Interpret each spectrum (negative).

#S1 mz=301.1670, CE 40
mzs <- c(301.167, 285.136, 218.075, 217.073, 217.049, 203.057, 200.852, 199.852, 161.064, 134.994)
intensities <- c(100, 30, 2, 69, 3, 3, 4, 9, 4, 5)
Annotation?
Candidate ion formulas, none certain: C15H25O6- 0.82. Top candidate: [M-H]- of C15H26O6. Eluted at 14.1 min.

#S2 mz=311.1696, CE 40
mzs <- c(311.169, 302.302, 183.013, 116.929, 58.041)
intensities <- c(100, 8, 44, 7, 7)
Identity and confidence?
[M-H]- of C17H28O3S; probably C11-LAS, CCCCCCC(CCCC)c1ccc(S(=O)(=O)O)cc1 or a near isomer. Estimated probability 0.78. Eluted at 14.1 min.
Candidates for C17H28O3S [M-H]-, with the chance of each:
  C11-LAS, CCCCCCC(CCCC)c1ccc(S(=O)(=O)O)cc1 35%
  4-undecan-3-ylbenzenesulfonic acid, CCCCCCCCC(CC)c1ccc(S(=O)(=O)O)cc1 12%
  4-undecylbenzenesulfonic acid, CCCCCCCCCCCc1ccc(S(=O)(=O)O)cc1 5%
  none of these 48%

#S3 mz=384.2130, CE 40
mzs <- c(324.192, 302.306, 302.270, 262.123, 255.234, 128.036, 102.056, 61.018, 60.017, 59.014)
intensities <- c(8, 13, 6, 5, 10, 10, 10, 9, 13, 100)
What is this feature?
No annotation. Eluted at 14.1 min.

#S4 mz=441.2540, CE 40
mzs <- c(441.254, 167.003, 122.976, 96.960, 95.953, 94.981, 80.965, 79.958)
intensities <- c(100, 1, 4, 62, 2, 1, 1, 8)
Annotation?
[M-H]- of C20H42O8S; a weak lead is CCCCCCCCCCCCOCCOCCOCCOCCOS(=O)(=O)O or something close to it. Class: Organic sulfuric acids and derivatives. Estimated probability 0.59. Eluted at 14.1 min.
Candidates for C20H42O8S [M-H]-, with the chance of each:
  CCCCCCCCCCCCOCCOCCOCCOCCOS(=O)(=O)O 59%
  none of these 41%

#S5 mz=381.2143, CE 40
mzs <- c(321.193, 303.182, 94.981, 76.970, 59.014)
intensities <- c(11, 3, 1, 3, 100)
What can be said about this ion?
Neutral losses: C2H4O2 to 321.193. Candidate ion formulas, none certain: C17H33O9- 0.86. Eluted at 14.1 min.

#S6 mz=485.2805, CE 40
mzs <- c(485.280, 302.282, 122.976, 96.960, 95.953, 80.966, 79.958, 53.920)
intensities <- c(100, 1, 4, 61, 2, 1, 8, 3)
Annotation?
[M-H]- of C22H46O9S; a weak lead is C12-alkyl-5-ethoxy-sulfate, CCCCCCCCCCCCOCCOCCOCCOCCOCCOS(=O)(=O)O or something close to it. Class: Organic sulfuric acids and derivatives. Estimated probability 0.51. Eluted at 14.1 min.
Candidates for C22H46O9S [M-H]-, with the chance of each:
  C12-alkyl-5-ethoxy-sulfate, CCCCCCCCCCCCOCCOCCOCCOCCOCCOS(=O)(=O)O 51%
  none of these 49%

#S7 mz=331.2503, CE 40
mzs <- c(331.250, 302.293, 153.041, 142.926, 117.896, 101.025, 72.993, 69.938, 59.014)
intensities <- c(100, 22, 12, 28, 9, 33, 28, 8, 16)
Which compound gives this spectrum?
Best ion formula, uncertain: C18H35O5-. This scan alone may not settle the call. Eluted at 14.1 min.

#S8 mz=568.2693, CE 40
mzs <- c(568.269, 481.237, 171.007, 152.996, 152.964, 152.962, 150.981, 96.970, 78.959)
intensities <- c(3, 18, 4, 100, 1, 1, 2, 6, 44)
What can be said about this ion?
Likely the lipid LPS 22:6 (C28H44NO9P, [M-H]-). Estimated probability 0.87. Eluted at 14.2 min.

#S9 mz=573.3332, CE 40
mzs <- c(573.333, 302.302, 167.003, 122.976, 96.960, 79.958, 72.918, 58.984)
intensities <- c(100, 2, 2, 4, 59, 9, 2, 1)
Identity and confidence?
Ion C26H53O11S-, likely [M-H]- of C26H54O11S; structure open. Class: Organic sulfuric acids and derivatives. Estimated probability 0.83. Eluted at 14.2 min.
Candidates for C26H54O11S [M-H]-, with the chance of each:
  CCCCCCCCCCCCOCCOCCOCCOCCOCCOCCOCCOS(=O)(=O)O 46%
  none of these 54%

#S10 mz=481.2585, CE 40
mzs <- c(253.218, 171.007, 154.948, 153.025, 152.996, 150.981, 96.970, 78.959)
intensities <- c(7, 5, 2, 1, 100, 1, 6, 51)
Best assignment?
Likely the lipid LPG 16:1 (C22H43O9P, [M-H]-). Estimated probability 0.89. Eluted at 14.2 min.

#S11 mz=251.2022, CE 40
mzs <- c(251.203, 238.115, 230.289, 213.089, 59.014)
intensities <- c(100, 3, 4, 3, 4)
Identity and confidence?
Best ion formula, uncertain: C16H27O2-. Eluted at 14.2 min.

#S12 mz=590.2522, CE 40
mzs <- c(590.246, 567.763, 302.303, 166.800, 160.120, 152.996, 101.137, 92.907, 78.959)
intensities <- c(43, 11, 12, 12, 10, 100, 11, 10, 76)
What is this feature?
A weak lead: LPS 22:6, C28H44NO9P, [M+Na-2H]-. Another ion of the same compound would help confirm this. Estimated probability 0.51. Eluted at 14.2 min.

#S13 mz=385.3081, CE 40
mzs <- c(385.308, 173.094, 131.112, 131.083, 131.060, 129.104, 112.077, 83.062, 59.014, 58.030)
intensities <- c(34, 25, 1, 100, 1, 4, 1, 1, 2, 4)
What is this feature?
[M-H]- of C21H42N2O4; probably 3-hydroxyhexadecanoyl ornithine, CCCCCCCCCCCCCC(O)CC(=O)NC(CCCN)C(=O)O or a near isomer. Class: Carboxylic acids and derivatives. Estimated probability 0.83. Eluted at 14.2 min.
Candidates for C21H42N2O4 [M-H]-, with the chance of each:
  3-hydroxyhexadecanoyl ornithine, CCCCCCCCCCCCCC(O)CC(=O)NC(CCCN)C(=O)O 50%
  none of these 50%

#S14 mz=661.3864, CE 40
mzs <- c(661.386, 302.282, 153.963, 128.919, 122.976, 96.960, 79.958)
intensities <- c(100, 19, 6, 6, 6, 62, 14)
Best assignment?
Ion C30H61O13S-, likely [M-H]- of C30H62O13S; structure open. Class: Organic sulfuric acids and derivatives. Estimated probability 0.85. Eluted at 14.2 min.
Candidates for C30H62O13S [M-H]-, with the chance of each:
  CCCCCCCCCCCCOCCOCCOCCOCCOCCOCCOCCOCCOCCOS(=O)(=O)O 47%
  none of these 53%

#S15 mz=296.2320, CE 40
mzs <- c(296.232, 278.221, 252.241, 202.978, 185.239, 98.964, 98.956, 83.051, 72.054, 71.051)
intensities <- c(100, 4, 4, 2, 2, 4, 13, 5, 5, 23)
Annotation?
Neutral losses: H2O to 278.221, CO2 to 252.241. Composition C18H31O3-; not identified further. The selected precursor is its M+1 isotope peak. Eluted at 14.2 min.

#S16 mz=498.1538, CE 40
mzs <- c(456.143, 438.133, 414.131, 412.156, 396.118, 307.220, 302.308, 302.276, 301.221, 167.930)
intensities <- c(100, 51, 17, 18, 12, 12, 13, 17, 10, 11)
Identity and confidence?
Neutral losses: C2H2O to 456.143, C2H4O2 to 438.133. Candidate ion formulas, none certain: C25H28N3O4S2- 0.47. Eluted at 14.2 min.

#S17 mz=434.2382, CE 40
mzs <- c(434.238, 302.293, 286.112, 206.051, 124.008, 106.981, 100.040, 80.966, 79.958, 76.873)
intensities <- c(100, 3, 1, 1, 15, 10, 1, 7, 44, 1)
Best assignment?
A weak lead: FA 22:6 amide of taurine, C24H37NO4S, [M-H]-. Estimated probability 0.78. Eluted at 14.2 min.

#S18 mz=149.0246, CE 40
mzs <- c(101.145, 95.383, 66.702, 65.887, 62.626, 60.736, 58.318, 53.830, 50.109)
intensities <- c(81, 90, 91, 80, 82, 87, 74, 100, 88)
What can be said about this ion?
Best ion formula, uncertain: C8H5O3-. This scan alone may not settle the call. Much of the strong signal is not assigned to this ion. Eluted at 14.2 min.

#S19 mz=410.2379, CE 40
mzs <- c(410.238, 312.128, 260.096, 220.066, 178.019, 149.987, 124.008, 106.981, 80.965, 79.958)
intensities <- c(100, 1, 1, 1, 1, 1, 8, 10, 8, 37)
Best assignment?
A weak lead: FA 20:4 amide of taurine, C22H37NO4S, [M-H]-. Estimated probability 0.51. Eluted at 14.3 min.

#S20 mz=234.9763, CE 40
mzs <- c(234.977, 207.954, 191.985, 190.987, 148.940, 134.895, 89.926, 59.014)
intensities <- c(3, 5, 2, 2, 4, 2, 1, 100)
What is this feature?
Candidate ion formulas, none certain: C6H4ClN2O6- 0.27. Eluted at 14.3 min.

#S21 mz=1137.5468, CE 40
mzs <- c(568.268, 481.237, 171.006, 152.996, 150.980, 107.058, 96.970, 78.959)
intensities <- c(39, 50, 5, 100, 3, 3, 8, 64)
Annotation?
Best ion formula, uncertain: C56H87N2O18P2-. Class: Glycerophospholipids. Estimated probability 0.86. Eluted at 14.3 min.

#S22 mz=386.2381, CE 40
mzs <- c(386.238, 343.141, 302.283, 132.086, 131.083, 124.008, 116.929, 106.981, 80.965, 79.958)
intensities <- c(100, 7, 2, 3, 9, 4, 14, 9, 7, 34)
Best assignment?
A weak lead: FA 18:2 amide of taurine, C20H37NO4S, [M-H]-. Estimated probability 0.56. Eluted at 14.3 min.

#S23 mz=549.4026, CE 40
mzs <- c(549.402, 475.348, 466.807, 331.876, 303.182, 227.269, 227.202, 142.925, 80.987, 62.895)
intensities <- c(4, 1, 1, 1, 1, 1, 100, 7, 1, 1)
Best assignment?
Candidate ion formulas, none certain: C29H57O9- 0.90. Eluted at 14.3 min.

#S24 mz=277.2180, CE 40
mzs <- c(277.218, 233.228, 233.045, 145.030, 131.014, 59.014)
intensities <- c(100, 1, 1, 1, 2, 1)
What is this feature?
Neutral losses: CO2 to 233.228. Composition C18H29O2-; not identified further. Another ion of the same compound would help confirm this. Eluted at 14.3 min.

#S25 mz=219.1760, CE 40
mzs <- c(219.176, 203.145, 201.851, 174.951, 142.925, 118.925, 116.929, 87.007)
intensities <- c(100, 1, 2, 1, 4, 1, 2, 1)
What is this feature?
Composition C15H23O-; not identified further. Eluted at 14.3 min.

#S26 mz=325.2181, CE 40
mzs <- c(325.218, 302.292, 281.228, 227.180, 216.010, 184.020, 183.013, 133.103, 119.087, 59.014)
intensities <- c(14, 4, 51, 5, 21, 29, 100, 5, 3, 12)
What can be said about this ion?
Neutral losses: CO2 to 281.228. Eluted at 14.3 min.

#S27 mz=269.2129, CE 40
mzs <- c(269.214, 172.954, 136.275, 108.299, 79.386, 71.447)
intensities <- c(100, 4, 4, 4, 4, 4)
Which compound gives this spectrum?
Best ion formula, uncertain: C16H29O3-. This scan alone may not settle the call. Eluted at 14.3 min.

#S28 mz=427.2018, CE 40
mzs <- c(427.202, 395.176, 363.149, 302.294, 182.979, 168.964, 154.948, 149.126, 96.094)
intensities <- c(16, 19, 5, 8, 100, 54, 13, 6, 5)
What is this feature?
Neutral losses: CH4O to 395.176. Candidate ion formulas, none certain: C18H35O9S- 0.19. Eluted at 14.3 min.

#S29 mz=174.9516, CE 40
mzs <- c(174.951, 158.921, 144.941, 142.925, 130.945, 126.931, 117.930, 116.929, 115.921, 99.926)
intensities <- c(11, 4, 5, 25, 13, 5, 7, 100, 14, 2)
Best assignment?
Likely inorganic or metal-containing ion. Estimated probability 0.80. Eluted at 14.3 min.

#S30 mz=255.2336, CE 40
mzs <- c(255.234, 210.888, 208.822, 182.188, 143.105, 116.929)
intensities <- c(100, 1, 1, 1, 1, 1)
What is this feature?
Best ion formula, uncertain: C16H31O2-. Possibly formed in the source. Eluted at 14.4 min.

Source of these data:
Organism or sample type: Mus musculus
MS platform: Thermo Q Exactive HF hybrid Orbitrap
Preparation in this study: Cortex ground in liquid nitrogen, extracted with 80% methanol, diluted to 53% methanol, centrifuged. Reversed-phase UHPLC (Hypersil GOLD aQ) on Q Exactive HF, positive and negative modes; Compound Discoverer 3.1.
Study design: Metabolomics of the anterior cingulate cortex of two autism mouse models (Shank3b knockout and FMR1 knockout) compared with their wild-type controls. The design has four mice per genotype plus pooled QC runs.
Material: anterior cingulate cortex
Genotype: Shank3b knockout
Run details: treatment: KO; chromatography: Reversed phase; Thermo Hypersil GOLD aQ (100 x 2.1mm,1.9um)
Title: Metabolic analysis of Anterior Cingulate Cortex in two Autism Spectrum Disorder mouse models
